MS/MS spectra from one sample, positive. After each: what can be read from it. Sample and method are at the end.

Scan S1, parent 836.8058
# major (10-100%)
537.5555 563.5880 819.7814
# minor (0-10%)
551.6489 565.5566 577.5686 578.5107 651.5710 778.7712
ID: Best ion formula, uncertain: C53H106NO5+. A better scan would help confirm this. Elutes at 72.1 min.

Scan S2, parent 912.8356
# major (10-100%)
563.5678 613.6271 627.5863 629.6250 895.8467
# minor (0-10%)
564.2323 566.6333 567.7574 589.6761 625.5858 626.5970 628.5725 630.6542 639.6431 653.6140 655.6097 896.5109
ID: Best ion formula, uncertain: C59H110NO5+. A better scan would help confirm this. Elutes at 71.9 min.

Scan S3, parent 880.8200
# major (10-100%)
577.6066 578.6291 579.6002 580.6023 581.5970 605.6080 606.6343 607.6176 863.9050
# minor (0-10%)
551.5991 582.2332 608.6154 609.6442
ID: Best ion formula, uncertain: C55H108NO6+. The selected precursor is its M+2 isotope peak. Elutes at 72.0 min.

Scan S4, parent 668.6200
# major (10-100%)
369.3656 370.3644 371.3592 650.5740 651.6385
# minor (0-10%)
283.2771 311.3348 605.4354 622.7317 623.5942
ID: Best ion formula, uncertain: C41H82NO5+. A better scan would help confirm this. Elutes at 72.0 min.

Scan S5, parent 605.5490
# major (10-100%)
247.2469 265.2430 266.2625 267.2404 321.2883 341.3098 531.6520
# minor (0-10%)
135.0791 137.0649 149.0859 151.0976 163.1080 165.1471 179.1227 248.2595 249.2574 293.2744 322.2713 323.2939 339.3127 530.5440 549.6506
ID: Best ion formula, uncertain: C39H73O4+. Elutes at 71.6 min.

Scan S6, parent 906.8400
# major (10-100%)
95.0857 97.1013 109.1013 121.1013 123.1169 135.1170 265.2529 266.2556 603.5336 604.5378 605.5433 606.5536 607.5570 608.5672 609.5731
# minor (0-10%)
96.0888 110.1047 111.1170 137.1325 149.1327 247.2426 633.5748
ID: Best ion formula, uncertain: C57H110NO6+. The selected precursor is its M+2 isotope peak. Elutes at 71.9 min.

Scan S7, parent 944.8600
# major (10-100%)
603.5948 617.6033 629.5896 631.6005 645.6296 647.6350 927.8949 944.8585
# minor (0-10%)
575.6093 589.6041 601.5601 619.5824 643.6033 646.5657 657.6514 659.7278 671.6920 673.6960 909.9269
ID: The ion is C60H114NO6+. A better scan would help confirm this. Elutes at 72.0 min.

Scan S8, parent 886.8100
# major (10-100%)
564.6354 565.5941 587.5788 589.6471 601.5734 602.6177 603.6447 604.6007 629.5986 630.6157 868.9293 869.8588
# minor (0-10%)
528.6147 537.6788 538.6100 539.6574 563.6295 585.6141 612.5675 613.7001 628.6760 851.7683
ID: Best ion formula, uncertain: C57H106NO5+. The selected precursor is its M+2 isotope peak. Elutes at 71.5 min.

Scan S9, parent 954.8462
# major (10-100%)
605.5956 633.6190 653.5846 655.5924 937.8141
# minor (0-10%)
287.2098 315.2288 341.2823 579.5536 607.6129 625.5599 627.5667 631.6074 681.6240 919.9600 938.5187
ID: Best ion formula, uncertain: C61H112NO6+. Elutes at 71.6 min.

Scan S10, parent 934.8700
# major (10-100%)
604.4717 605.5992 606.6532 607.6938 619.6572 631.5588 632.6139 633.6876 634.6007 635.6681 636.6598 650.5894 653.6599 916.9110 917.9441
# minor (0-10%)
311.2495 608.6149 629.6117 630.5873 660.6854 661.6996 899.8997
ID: Best ion formula, uncertain: C59H114NO6+. The selected precursor is its M+2 isotope peak. Elutes at 71.7 min.

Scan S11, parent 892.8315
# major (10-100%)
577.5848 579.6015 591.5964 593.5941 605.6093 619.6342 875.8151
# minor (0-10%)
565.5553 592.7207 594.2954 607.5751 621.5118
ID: Best ion formula, uncertain: C56H110NO6+. Elutes at 72.0 min.

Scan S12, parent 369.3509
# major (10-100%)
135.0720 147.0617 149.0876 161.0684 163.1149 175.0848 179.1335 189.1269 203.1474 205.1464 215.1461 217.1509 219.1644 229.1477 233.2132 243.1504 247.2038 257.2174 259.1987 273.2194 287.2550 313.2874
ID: The ion is C27H45+. A better scan would help confirm this. Much of the strong signal is not assigned to this ion. Elutes at 71.5 min.

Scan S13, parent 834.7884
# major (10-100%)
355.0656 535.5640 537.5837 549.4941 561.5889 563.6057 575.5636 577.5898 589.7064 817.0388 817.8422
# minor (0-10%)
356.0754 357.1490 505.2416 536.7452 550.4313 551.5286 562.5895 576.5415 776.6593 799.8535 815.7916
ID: Best ion formula, uncertain: C53H104NO5+. Elutes at 71.4 min.

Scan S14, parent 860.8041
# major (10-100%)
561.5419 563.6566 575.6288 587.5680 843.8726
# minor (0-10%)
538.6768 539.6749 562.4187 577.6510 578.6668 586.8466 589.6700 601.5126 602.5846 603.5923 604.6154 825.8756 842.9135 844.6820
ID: Best ion formula, uncertain: C55H106NO5+. A better scan would help confirm this. Elutes at 71.5 min.

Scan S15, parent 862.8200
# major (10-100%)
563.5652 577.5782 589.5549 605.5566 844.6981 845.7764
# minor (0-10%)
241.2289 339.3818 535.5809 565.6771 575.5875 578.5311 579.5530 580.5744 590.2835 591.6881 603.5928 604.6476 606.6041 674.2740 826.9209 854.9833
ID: Best ion formula, uncertain: C55H108NO5+. Confidence 0.71. Elutes at 72.0 min.
Annotated peaks: 589.5549: C39H73O3+

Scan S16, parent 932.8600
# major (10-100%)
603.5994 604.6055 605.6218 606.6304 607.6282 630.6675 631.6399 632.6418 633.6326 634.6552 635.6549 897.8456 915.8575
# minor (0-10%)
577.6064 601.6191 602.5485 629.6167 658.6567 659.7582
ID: Best ion formula, uncertain: C59H114NO6+. Confidence 0.73. Elutes at 71.9 min.
Annotated peaks: 604.6055: C40H78NO2+ | 605.6218: C41H81O2+ | 631.6399: C43H83O2+ | 915.8575: C59H113NO5+•

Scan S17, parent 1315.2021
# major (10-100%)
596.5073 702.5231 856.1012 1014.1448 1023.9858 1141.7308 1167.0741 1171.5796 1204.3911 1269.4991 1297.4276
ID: Best ion formula, uncertain: C90H156NO4+. This ion alone may not settle the call. Elutes at 72.1 min.

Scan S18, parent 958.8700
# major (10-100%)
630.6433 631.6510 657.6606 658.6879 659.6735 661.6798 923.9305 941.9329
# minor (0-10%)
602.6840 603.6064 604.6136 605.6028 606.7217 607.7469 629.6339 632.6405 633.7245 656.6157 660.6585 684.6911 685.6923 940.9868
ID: Best ion formula, uncertain: C61H114NO6+. The selected precursor is its M+2 isotope peak. Elutes at 71.9 min.

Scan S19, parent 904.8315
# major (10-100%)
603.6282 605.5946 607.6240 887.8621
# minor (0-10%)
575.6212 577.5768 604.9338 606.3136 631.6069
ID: Best ion formula, uncertain: C57H110NO6+. Elutes at 72.0 min.

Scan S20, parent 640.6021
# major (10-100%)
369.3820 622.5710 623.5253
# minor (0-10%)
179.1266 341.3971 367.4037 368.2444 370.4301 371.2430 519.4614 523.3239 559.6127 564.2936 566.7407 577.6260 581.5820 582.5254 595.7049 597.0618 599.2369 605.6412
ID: Best ion formula, uncertain: C43H78NO2+. A better scan would help confirm this. Much of the strong signal is not assigned to this ion. Elutes at 72.0 min.

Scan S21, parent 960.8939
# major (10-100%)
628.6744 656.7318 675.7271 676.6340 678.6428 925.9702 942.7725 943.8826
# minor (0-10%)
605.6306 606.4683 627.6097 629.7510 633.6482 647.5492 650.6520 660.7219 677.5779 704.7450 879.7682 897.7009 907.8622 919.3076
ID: Best ion formula, uncertain: C61H118NO6+. Elutes at 71.6 min.

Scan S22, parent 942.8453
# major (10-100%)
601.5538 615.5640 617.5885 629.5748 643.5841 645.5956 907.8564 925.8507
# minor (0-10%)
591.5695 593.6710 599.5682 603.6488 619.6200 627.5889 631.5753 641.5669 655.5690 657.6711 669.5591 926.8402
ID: Best ion formula, uncertain: C60H112NO6+. Confidence 0.80. Elutes at 71.5 min.
Annotated peaks: 601.5538: C40H73O3+ | 617.5885: C41H77O3+ | 619.6200: C45H79+ | 643.5841: C39H79O6+ | 655.5690: C43H75O4+ | 925.8507: C60H111NO5+•

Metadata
Organism or sample type: Mus musculus
Acquired on: LTQ Orbitrap Velos
Study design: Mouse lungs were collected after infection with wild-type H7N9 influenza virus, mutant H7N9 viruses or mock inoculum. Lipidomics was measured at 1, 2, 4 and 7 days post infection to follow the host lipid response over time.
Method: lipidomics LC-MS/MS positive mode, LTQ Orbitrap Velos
Material: lung
Time: 7 days
Project: Mouse lung lipidome response to a wild type infectious clone of H7N9 Influenza virus and mutants
